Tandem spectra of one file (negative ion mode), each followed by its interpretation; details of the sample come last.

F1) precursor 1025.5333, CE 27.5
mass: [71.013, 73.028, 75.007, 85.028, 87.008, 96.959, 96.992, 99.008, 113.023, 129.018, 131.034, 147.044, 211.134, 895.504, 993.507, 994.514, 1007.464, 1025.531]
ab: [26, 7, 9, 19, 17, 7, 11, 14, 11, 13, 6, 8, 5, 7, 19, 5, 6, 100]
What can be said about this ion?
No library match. No formula scored well. Mass differences fit CH4O to 993.507.

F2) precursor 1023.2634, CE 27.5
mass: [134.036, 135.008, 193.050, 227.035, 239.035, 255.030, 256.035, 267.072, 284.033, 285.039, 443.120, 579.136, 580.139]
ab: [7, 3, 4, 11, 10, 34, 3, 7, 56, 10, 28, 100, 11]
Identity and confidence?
Peaks explained: 579.136 C26H27O15-, 443.120 C19H23O12-, 267.072 C9H15O9-, 227.035 C13H7O4-, 193.050 C10H9O4-. Best ion formula, uncertain: C45H51O27-.

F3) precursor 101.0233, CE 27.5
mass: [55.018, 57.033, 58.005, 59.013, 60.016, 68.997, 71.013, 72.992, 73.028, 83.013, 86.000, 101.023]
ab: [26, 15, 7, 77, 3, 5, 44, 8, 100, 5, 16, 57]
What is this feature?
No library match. No formula scored well. Mass differences fit CO to 73.028, CH2O to 71.013, C2H2O to 59.013, CH2O2 to 55.018.
